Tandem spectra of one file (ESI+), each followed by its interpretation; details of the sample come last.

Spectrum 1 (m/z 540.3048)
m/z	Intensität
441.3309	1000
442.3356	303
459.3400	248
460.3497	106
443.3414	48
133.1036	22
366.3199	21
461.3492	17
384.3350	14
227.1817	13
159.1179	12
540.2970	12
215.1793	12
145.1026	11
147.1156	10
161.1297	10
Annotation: C27H48NaO7S+; most likely C27H48O7S as [M+Na]+. No structure assigned. Likely class: Steroids and steroid derivatives. The selected precursor is its M+1 isotope peak. Confidence 0.83. tR 5.4 min.

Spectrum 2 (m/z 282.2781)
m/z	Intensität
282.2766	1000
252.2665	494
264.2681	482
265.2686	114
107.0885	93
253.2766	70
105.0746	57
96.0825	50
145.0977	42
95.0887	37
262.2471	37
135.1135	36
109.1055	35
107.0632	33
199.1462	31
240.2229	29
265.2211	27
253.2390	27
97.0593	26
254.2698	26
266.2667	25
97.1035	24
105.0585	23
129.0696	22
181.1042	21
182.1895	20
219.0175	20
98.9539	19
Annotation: C18H36NO+; most likely C18H35NO as [M+H]+. No structure assigned. This scan alone may not settle the call. Confidence 0.82. tR 5.4 min.
Peak assignments: 182.1895 C12H24N+ (loss of C6H12O); 252.2665 C17H34N+ (loss of CH2O); 264.2681 C18H34N+ (loss of H2O); 282.2766 precursor

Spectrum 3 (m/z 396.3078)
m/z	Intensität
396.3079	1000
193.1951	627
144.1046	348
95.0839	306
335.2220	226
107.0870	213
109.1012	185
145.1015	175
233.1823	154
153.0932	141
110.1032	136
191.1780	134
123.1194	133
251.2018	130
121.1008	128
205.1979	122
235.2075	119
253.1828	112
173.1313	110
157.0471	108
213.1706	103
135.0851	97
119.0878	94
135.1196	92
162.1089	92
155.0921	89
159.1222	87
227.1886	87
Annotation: The ion is C23H42NO4+. This scan alone may not settle the call. tR 5.4 min.

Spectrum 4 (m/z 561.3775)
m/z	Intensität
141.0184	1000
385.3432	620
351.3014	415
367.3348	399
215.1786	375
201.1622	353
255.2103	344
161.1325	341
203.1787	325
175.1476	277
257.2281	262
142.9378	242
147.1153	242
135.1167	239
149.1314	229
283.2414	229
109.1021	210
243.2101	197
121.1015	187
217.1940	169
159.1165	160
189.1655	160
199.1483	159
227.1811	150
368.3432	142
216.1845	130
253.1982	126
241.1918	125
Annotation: Best ion formula, uncertain: C33H53O7+. Confidence 0.53. tR 5.4 min.
Peak assignments: 109.1021 C8H13+; 121.1015 C9H13+; 135.1167 C10H15+; 141.0184 C6H5O4+; 147.1153 C11H15+; 149.1314 C11H17+; 159.1165 C12H15+; 161.1325 C12H17+; 175.1476 C13H19+; 199.1483 C15H19+; 201.1622 C15H21+; 203.1787 C15H23+; 215.1786 C16H23+; 217.1940 C16H25+; 227.1811 C17H23+; 243.2101 C18H27+; 255.2103 C19H27+; 257.2281 C19H29+; 283.2414 C21H31+; 351.3014 C26H39+; 367.3348 C27H43+ (loss of C6H10O7); 385.3432 C27H45O+ (loss of C6H8O6)

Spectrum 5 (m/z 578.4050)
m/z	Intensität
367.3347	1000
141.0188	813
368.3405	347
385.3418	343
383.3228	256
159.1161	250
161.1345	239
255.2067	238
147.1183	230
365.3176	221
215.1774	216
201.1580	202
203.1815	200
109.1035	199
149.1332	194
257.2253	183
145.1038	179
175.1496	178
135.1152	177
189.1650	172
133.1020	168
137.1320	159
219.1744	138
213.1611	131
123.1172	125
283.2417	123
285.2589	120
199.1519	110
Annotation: Best ion formula, uncertain: C33H56NO7+. Confidence 0.79. tR 5.5 min.
Peak assignments: 123.1172 C9H15+; 133.1020 C10H13+; 135.1152 C10H15+; 137.1320 C10H17+; 141.0188 C6H5O4+; 149.1332 C11H17+; 159.1161 C12H15+; 189.1650 C14H21+; 215.1774 C16H23+; 219.1744 C15H23O+; 257.2253 C19H29+; 283.2417 C21H31+; 285.2589 C21H33+; 365.3176 C27H41+; 367.3347 C27H43+

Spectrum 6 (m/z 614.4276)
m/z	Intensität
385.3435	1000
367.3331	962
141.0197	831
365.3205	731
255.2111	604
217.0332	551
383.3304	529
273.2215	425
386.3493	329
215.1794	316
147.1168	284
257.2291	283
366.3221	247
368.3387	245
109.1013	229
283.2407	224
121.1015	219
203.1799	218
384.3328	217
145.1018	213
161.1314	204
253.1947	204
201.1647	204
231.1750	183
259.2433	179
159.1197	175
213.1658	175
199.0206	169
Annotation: Best ion formula, uncertain: C33H60NO9+. This scan alone may not settle the call. Confidence 0.77. tR 5.5 min.
Peak assignments: 109.1013 C8H13+; 121.1015 C9H13+; 145.1018 C11H13+; 147.1168 C11H15+; 161.1314 C12H17+; 201.1647 C15H21+; 203.1799 C15H23+; 215.1794 C16H23+; 217.0332 C8H9O7+; 231.1750 C16H23O+; 253.1947 C19H25+; 255.2111 C19H27+; 259.2433 C19H31+; 273.2215 C19H29O+; 283.2407 C21H31+; 385.3435 C27H45O+

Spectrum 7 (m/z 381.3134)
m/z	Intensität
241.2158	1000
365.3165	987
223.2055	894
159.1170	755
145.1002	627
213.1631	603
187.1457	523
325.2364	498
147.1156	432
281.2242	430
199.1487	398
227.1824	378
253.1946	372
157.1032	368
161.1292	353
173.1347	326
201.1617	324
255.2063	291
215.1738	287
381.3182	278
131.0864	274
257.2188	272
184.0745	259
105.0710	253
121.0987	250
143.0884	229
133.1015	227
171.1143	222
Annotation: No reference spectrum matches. No confident formula. Low-mass fragments fit 159.1170 C12H15+, 133.1015 C10H13+. tR 5.5 min.

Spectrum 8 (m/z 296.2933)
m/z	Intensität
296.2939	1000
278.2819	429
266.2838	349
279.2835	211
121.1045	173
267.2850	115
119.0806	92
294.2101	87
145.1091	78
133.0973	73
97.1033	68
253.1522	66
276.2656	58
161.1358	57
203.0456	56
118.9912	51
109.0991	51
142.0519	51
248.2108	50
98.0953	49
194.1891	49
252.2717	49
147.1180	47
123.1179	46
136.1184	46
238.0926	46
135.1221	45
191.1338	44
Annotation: Best ion formula, uncertain: C19H38NO+. tR 5.6 min.

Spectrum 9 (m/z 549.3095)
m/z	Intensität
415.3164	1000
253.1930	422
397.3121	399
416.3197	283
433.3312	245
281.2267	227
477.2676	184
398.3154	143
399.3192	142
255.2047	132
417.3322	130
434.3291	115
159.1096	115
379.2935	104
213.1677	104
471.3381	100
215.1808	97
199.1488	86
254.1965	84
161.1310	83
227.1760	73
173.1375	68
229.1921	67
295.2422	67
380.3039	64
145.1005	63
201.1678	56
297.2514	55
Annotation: The ion is C27H49O9S+. This scan alone may not settle the call. Much of the strong signal is not assigned to this ion. tR 5.7 min.

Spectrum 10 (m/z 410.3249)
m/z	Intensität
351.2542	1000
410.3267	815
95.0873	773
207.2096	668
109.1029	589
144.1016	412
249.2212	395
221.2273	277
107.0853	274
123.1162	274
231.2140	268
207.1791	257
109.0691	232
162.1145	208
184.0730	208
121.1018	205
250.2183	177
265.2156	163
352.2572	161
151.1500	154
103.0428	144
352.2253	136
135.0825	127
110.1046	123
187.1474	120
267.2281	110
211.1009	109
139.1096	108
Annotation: Best ion formula, uncertain: C24H44NO4+. Confidence 0.54. tR 5.7 min.
Peak assignments: 107.0853 C8H11+; 121.1018 C9H13+; 123.1162 C9H15+; 144.1016 C7H14NO2+; 187.1474 C14H19+; 207.2096 C15H27+; 221.2273 C16H29+ (loss of C8H15NO4); 249.2212 C17H29O+ (loss of C7H15NO3); 250.2183 C16H28NO+ (loss of C8H16O3); 265.2156 C17H29O2+ (loss of C7H15NO2); 351.2542 C21H35O4+ (loss of C3H9N); 410.3267 precursor

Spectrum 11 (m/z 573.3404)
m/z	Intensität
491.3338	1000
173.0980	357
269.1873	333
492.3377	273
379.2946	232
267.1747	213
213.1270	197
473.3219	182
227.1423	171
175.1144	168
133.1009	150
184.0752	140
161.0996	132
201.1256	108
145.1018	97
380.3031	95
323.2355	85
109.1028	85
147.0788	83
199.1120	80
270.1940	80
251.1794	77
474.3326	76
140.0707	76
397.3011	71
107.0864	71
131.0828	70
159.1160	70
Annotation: Best ion formula, uncertain: C33H49O8+. Confidence 0.55. tR 5.7 min.
Peak assignments: 107.0864 C8H11+; 133.1009 C10H13+; 145.1018 C11H13+; 147.0788 C10H11O+; 159.1160 C12H15+; 199.1120 C14H15O+; 201.1256 C14H17O+; 213.1270 C15H17O+; 227.1423 C16H19O+; 251.1794 C19H23+; 267.1747 C19H23O+; 269.1873 C19H25O+; 323.2355 C23H31O+; 473.3219 C29H45O5+ (loss of C4H4O3); 491.3338 C29H47O6+ (loss of C4H2O2)

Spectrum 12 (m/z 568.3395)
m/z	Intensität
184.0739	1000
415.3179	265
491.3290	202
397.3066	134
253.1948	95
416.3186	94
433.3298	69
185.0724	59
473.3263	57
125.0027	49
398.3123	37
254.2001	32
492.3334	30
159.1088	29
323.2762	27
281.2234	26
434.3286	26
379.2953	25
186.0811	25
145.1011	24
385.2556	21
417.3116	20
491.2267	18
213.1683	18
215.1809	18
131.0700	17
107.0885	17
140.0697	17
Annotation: Likely the lipid LPC 22:6 (C30H50NO7P, [M+H]+). Confidence 0.71. tR 5.7 min.
Peak assignments: 253.1948 C19H25+; 415.3179 C27H43O3+ (loss of C3H8NO4P); 433.3298 C27H45O4+ (loss of C3H6NO3P); 491.3290 C29H48O4P+ (loss of CH3NO3)

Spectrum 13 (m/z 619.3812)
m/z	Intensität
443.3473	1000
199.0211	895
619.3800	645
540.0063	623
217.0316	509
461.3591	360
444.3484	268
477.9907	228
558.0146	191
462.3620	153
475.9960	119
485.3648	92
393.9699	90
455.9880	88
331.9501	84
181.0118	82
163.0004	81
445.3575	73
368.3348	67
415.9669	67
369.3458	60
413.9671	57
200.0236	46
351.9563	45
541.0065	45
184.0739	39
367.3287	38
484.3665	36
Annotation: Best ion formula, uncertain: C33H56NaO9+. Confidence 0.62. tR 5.8 min.
Peak assignments: 163.0004 C6H4NaO4+; 199.0211 C6H8NaO6+; 217.0316 C6H10NaO7+; 443.3473 C27H48NaO3+ (loss of C6H8O6); 485.3648 C31H49O4+ (loss of C2H7NaO5); 619.3800 precursor

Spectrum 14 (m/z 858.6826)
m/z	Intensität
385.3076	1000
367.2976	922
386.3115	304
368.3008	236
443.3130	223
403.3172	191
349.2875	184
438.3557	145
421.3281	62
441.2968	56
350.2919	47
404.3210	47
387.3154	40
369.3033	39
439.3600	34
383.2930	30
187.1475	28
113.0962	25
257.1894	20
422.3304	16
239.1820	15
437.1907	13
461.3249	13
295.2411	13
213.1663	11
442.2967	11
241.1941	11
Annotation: C52H92NO8+; most likely C26H44O4 as [2M+NH4]+. No structure assigned. Another ion of the same compound would help confirm this. Confidence 0.78. tR 5.8 min.
Peak assignments: 349.2875 C26H37+; 367.2976 C26H39O+; 385.3076 C26H41O2+; 403.3172 C26H43O3+; 421.3281 C26H45O4+; 438.3557 C26H48NO4+; 441.2968 C28H41O4+; 443.3130 C28H43O4+

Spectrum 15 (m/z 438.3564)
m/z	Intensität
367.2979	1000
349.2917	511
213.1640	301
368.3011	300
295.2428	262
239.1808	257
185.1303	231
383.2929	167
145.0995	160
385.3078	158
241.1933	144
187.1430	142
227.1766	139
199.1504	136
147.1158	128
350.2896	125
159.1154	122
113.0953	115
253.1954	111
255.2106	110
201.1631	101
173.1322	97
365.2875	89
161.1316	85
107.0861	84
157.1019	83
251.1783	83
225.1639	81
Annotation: C26H48NO4+; most likely C26H44O4 as [M+NH4]+. No structure assigned. Confidence 0.80. tR 5.8 min.
Peak assignments: 107.0861 C8H11+; 113.0953 C7H13O+; 145.0995 C11H13+; 147.1158 C11H15+; 157.1019 C12H13+; 159.1154 C12H15+; 161.1316 C12H17+; 173.1322 C13H17+; 185.1303 C14H17+; 201.1631 C15H21+; 213.1640 C16H21+; 225.1639 C17H21+; 239.1808 C18H23+ (loss of C8H25NO4); 349.2917 C26H37+ (loss of H11NO4); 367.2979 C26H39O+ (loss of H9NO3); 385.3078 C26H41O2+ (loss of 2 H2O + NH3)
Chance of each structure for C26H44O4 [M+NH4]+: CCC(=O)CCC(C)C1CCC2C3C(O)CC4CC(O)CCC4(C)C3CC(O)C12C: 0.08; CC(=O)CCC(C)C1CCC2C3C(O)CC4(C)CC(O)CCC4(C)C3CC(O)C12C: 0.07; something else: 0.85

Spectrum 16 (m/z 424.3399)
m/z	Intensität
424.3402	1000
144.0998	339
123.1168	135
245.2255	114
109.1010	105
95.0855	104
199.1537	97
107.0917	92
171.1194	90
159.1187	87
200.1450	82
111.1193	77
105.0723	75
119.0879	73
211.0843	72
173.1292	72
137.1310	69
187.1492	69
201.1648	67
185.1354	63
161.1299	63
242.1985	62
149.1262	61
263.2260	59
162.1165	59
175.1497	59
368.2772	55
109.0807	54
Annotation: Best ion formula, uncertain: C25H46NO4+. This scan alone may not settle the call. tR 5.8 min.

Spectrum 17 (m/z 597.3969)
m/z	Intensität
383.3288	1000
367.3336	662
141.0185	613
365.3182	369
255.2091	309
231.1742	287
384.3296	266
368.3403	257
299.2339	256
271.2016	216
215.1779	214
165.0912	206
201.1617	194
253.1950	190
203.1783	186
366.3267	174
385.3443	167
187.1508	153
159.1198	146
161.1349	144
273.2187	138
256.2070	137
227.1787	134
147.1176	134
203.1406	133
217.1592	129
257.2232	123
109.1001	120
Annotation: Best ion formula, uncertain: C33H57O9+. Confidence 0.56. tR 5.8 min.
Peak assignments: 109.1001 C8H13+; 141.0185 C6H5O4+; 147.1176 C11H15+; 165.0912 C10H13O2+; 201.1617 C15H21+; 203.1783 C15H23+; 215.1779 C16H23+; 217.1592 C15H21O+; 227.1787 C17H23+; 231.1742 C16H23O+; 253.1950 C19H25+; 255.2091 C19H27+; 273.2187 C19H29O+; 299.2339 C21H31O+; 367.3336 C27H43+; 383.3288 C27H43O+; 385.3443 C27H45O+

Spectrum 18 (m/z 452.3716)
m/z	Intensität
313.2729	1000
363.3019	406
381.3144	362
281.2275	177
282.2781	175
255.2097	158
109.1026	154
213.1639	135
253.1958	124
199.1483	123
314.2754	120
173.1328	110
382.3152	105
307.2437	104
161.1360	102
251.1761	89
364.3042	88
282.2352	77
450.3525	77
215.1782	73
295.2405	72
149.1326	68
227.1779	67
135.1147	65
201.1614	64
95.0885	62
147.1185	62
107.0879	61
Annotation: C27H50NO4+; most likely C27H46O4 as [M+NH4]+. No structure assigned. Confidence 0.76. tR 5.8 min.
Peak assignments: 149.1326 C11H17+; 173.1328 C13H17+; 199.1483 C15H19+; 213.1639 C16H21+; 215.1782 C16H23+; 227.1779 C17H23+; 282.2781 C18H36NO+ (loss of C9H14O3); 313.2729 C19H37O3+ (loss of C8H13NO); 363.3019 C27H39+ (loss of H11NO4); 381.3144 C27H41O+ (loss of H9NO3)

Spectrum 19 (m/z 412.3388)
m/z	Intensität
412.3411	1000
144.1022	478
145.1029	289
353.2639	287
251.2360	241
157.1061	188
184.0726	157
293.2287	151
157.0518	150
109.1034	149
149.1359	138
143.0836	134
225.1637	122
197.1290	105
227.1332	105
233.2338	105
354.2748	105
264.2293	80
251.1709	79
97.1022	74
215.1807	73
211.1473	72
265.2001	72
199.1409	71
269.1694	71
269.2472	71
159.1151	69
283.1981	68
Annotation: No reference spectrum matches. No confident formula. Losses from the precursor: C3H9N to 353.2639. Low-mass fragments fit 97.1022 C7H13+. tR 5.9 min.

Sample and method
Source given for the study: animalia
Instrument: maXis
Preparation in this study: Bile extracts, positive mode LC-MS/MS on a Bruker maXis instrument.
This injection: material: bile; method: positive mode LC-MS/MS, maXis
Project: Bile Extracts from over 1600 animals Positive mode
